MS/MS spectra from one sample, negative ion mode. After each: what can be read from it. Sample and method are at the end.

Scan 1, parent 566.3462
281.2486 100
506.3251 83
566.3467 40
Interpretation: Peaks explained: 506.3251 C25H49NO7P-, 281.2486 C18H33O2-. Likely formula C26H52NO7P ([M+HCOO]-, ion C27H53NO9P-). Class: Glycerophospholipids.

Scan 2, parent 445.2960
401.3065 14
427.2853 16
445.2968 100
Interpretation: Main product ions: 427.2853 C27H39O4-, 401.3065 C26H41O3-. Likely formula C27H42O5 ([M-H]-, ion C27H41O5-).

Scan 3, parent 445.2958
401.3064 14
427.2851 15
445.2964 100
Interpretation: Fragments: 427.2851 C27H39O4-, 401.3064 C26H41O3-. Likely formula C27H42O5 ([M-H]-, ion C27H41O5-).

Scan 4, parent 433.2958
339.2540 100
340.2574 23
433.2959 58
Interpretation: Ion formula probably C26H41O5-.

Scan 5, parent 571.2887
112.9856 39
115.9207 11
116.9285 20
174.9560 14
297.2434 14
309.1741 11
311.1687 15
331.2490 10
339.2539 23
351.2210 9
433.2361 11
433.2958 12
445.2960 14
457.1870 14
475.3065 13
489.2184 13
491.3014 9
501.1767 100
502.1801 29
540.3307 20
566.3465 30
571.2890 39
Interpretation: The ion is C25H48O12P-. A better scan would help confirm this. Some main peaks are unassigned, so the spectrum may be mixed.

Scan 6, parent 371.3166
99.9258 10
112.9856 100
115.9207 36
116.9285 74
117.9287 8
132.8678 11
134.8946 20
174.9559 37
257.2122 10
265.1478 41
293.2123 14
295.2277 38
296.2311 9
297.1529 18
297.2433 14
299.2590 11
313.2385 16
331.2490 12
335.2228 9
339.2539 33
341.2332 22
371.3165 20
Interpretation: Main product ions: 313.2385 C18H33O4-, 299.2590 C18H35O3-, 297.2433 C18H33O3-, 257.2122 C15H29O3-. Ion formula probably C22H43O4-. Some main peaks are unassigned, so the spectrum may be mixed.

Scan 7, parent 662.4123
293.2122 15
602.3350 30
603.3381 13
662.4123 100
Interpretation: Ion formula probably C34H64NO7S2-.

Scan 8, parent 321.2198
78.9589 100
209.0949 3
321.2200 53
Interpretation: Likely formula C16H35O4P ([M-H]-, ion C16H34O4P-). Class: Organic phosphoric acids and derivatives.
Chance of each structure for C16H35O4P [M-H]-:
- Bis(2-ethylhexyl) phosphate, CCCCC(CC)COP(=O)(O)OCC(CC)CCCC: 0.30
- dioctyl hydrogen phosphate, CCCCCCCCOP(=O)(O)OCCCCCCCC: 0.09
- bis(6-methylheptyl) hydrogen phosphate, CC(C)CCCCCOP(=O)(O)OCCCCCC(C)C: 0.06
- something else: 0.55

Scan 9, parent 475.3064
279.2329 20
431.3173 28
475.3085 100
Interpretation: Fragment formulas: 431.3173 C27H43O4-, 279.2329 C18H31O2-. Ion formula probably C28H43O6-.

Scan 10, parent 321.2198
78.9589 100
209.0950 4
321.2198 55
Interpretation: Likely formula C16H35O4P ([M-H]-, ion C16H34O4P-).
Chance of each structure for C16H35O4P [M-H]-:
- Bis(2-ethylhexyl) phosphate, CCCCC(CC)COP(=O)(O)OCC(CC)CCCC: 0.30
- dioctyl hydrogen phosphate, CCCCCCCCOP(=O)(O)OCCCCCCCC: 0.09
- bis(6-methylheptyl) hydrogen phosphate, CC(C)CCCCCOP(=O)(O)OCCCCCC(C)C: 0.06
- something else: 0.55

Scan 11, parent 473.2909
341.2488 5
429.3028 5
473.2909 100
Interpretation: Ion formula probably C28H41O6-.

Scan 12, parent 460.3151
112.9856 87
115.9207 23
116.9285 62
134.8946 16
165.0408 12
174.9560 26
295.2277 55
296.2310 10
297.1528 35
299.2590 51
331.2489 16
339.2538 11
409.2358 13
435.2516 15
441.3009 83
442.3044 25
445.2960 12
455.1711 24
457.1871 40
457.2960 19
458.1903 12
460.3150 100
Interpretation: The ion is C28H43O5-. The selected precursor is its M+1 isotope peak.

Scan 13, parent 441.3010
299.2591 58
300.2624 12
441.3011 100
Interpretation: Likely formula C28H42O4 ([M-H]-, ion C28H41O4-). A better scan would help confirm this.

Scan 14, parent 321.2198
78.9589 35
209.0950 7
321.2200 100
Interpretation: Fragments: 209.0950 C8H18O4P-, 78.9589 O3P-. Likely formula C16H35O4P ([M-H]-, ion C16H34O4P-). Class: Organic phosphoric acids and derivatives.
Chance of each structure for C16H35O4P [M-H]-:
- Bis(2-ethylhexyl) phosphate, CCCCC(CC)COP(=O)(O)OCC(CC)CCCC: 0.30
- dioctyl hydrogen phosphate, CCCCCCCCOP(=O)(O)OCCCCCCCC: 0.09
- bis(6-methylheptyl) hydrogen phosphate, CC(C)CCCCCOP(=O)(O)OCCCCCC(C)C: 0.06
- something else: 0.55

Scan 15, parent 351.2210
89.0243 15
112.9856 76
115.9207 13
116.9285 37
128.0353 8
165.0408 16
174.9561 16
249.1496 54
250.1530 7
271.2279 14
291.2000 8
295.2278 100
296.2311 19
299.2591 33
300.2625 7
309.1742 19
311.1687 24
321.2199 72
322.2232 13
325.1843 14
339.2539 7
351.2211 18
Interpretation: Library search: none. No formula scored well. Mass differences fit C3H6 to 309.1742. Low-mass fragments fit 128.0353 C5H6NO3-, 89.0243 C3H5O3-.

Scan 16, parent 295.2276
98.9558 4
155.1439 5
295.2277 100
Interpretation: The ion is C18H31O3-.

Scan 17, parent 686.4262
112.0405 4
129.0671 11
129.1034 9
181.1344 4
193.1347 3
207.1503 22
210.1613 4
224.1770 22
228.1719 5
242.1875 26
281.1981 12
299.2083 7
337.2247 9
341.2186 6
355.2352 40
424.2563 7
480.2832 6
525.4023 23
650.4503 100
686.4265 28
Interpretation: Likely formula C34H61N5O7 ([M+Cl]-, ion C34H61ClN5O7-). Class: Peptidomimetics.

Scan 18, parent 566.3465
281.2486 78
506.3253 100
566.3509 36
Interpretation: Assigned ions: 506.3253 C25H49NO7P-, 281.2486 C18H33O2-. Likely formula C26H52NO7P ([M+HCOO]-, ion C27H53NO9P-). Class: Glycerophospholipids.

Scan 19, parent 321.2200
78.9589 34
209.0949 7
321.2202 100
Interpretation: Main product ions: 209.0949 C8H18O4P-, 78.9589 O3P-. Likely formula C16H35O4P ([M-H]-, ion C16H34O4P-). Class: Organic phosphoric acids and derivatives.
Chance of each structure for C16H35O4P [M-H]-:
- Bis(2-ethylhexyl) phosphate, CCCCC(CC)COP(=O)(O)OCC(CC)CCCC: 0.30
- dioctyl hydrogen phosphate, CCCCCCCCOP(=O)(O)OCCCCCCCC: 0.09
- bis(6-methylheptyl) hydrogen phosphate, CC(C)CCCCCOP(=O)(O)OCCCCCC(C)C: 0.06
- something else: 0.55

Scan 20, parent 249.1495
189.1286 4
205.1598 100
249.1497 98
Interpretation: Likely formula C15H22O3 ([M-H]-, ion C15H21O3-).

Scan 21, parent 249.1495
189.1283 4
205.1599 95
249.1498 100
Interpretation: Fragments: 205.1599 C14H21O-, 189.1283 C13H17O-. Likely formula C15H22O3 ([M-H]-, ion C15H21O3-).

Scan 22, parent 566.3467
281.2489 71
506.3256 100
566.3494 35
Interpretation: Fragment formulas: 506.3256 C25H49NO7P-, 281.2489 C18H33O2-. Likely formula C26H52NO7P ([M+HCOO]-, ion C27H53NO9P-).
